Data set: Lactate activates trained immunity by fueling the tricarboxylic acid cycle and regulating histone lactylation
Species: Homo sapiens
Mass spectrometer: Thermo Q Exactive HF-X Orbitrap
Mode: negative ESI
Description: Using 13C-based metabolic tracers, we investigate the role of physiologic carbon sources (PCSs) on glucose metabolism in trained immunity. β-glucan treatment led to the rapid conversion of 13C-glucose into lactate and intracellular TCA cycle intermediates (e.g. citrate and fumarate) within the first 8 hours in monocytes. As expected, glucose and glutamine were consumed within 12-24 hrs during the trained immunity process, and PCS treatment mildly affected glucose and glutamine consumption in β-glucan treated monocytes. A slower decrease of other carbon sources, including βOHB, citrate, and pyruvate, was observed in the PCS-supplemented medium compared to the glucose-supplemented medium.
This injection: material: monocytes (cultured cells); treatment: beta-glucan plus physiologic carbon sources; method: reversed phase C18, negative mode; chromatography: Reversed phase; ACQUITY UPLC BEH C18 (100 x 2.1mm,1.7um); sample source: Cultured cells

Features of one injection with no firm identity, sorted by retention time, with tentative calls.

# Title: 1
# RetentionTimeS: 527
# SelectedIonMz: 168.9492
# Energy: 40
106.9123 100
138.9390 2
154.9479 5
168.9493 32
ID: Reads as inorganic or metal-containing ion. Confidence 0.65.

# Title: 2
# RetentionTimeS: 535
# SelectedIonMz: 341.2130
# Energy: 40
59.0140 10 C2H3O2-
71.0504 100 C4H7O-
97.0661 29 C6H9O-
123.0821 13 C8H11O-
149.0979 7 C10H13O- (loss of C12H16O2)
159.1186 7 C12H15- (loss of C10H14O3)
213.1655 7 C16H21- (loss of C6H8O3)
297.2230 55 C21H29O- (loss of CO2)
323.2032 6 C22H27O2- (loss of H2O)
341.2133 50 C22H29O3- precursor
ID: Likely formula C22H30O3 ([M-H]-, ion C22H29O3-). Confidence 0.98.

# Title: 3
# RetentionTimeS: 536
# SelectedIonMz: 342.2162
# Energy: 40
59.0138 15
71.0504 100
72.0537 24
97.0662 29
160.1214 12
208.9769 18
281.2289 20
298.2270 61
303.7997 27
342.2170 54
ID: Likely formula C22H30O3 ([M-H]-, ion C22H29O3-). Likely class: Fatty Acyls. What was isolated is the M+1 isotope of that ion. Confidence 0.93.

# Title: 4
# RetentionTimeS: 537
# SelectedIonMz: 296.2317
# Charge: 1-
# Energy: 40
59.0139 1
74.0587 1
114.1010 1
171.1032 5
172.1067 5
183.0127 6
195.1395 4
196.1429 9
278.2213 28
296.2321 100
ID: Tentative composition C18H31O3-. What was isolated is the M+1 isotope of that ion.

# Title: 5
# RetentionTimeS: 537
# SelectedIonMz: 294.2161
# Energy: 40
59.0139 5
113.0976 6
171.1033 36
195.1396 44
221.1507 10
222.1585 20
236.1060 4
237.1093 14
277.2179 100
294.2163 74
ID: Tentative composition C18H29O3-. What was isolated is the M+1 isotope of that ion.

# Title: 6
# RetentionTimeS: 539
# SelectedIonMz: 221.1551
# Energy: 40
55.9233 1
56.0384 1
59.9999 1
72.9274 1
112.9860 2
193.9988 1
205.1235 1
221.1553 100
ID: Tentative composition C14H21O2-. May be an in-source fragment.

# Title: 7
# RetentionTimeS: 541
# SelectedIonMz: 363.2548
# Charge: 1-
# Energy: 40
221.1553 14 C14H21O2- (loss of C8H14O2)
233.1561 12 C15H21O2- (loss of C7H14O2)
237.1505 17 C14H21O3- (loss of C8H14O)
263.1655 15 C16H23O3- (loss of C6H12O)
295.2287 49 C18H31O3- (loss of C4H4O)
301.2182 23 C20H29O2- (loss of C2H6O2)
303.7978 17
317.2098 12
345.2435 34 C22H33O3- (loss of H2O)
363.2555 100 C22H35O4- precursor
ID: Likely Ciprostene (calcium salt), CCCCCC(O)C=CC1C(O)CC2(C)CC(=CCCCC(=O)O)CC12 or a close isomer (C22H36O4, [M-H]-). Confidence 0.83.
Candidates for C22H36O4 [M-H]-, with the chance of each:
- Ciprostene (calcium salt), CCCCCC(O)C=CC1C(O)CC2(C)CC(=CCCCC(=O)O)CC12 0.48
- CCCCCC(O)CC=CC1CC(O)C2CC(=CCCCC(=O)O)CC12 0.09
- CCCCCC(O)C=CC1C2CC(C)(CO2)C1CC=CCCCC(=O)O 0.07
- CCCCCC(O)C=CC1C(O)CC2C=C(CCCCC(=O)O)CCC21 0.05
- other 0.31

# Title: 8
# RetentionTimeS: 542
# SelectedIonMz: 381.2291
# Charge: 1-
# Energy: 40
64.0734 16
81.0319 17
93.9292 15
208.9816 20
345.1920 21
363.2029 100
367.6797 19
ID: Tentative composition C21H33O6-. Another ion of the same compound would help confirm this. Much of the strong signal is not assigned to this ion.

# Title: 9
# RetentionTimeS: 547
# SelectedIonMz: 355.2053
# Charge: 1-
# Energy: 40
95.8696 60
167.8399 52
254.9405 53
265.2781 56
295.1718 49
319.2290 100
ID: Tentative composition C20H32ClO3-. Much of the strong signal is not assigned to this ion.

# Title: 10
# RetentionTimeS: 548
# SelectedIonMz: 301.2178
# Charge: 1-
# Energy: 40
59.0139 18 C2H3O2-
76.0227 9
96.9752 3
203.1808 18 C15H23- (loss of C5H6O2)
257.2281 60 C19H29- (loss of CO2)
258.2301 4
277.0844 4
301.2180 100 C20H29O2- precursor
ID: Likely the lipid FA 20:5 (C20H30O2, [M-H]-). Confidence 0.89.

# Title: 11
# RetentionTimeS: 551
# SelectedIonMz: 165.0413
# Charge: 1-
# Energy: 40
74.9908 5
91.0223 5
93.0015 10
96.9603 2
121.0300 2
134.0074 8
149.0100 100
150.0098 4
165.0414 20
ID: Candidate ion formulas, none certain: C6H13OS2- 0.53; C6H5N4O2- 0.19. Assuming C6H13OS2-: fragment formulas: 149.0100 C5H9OS2-, 91.0223 C3H7OS-, 74.9908 C2H3OS-.

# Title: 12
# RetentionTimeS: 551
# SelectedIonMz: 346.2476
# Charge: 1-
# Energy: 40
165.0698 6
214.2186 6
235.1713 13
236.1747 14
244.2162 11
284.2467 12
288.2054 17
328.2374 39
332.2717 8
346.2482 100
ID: Composition C22H33O3-; not identified further. What was isolated is the M+1 isotope of that ion.

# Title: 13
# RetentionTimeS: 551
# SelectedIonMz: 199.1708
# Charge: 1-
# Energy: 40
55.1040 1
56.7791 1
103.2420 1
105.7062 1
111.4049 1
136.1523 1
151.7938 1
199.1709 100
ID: Composition C12H23O2-; not identified further. This scan alone may not settle the call.

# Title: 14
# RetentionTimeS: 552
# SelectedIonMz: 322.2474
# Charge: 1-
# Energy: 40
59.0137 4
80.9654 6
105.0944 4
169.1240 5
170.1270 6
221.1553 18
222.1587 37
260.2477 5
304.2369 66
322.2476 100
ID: Composition C20H33O3-; not identified further. What was isolated is the M+1 isotope of that ion.

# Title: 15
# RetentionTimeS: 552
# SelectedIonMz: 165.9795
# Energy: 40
57.9757 5 CNS- (loss of C6H4S)
60.9923 2
66.0349 2
81.0521 1
102.0354 2 C7H4N- (loss of S2)
122.0613 2
134.0074 21 C7H4NS- (loss of S)
150.0092 4
152.9107 2
165.9795 100 C7H4NS2- precursor
ID: [M-H]- of C7H5NS2, probably 2-Mercaptobenzothiazole, Sc1nc2ccccc2s1. Likely class: Benzothiazoles. This scan alone may not settle the call. Confidence 0.90.
Candidates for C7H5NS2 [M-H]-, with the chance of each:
- 2-Mercaptobenzothiazole, Sc1nc2ccccc2s1 0.90
- other 0.10
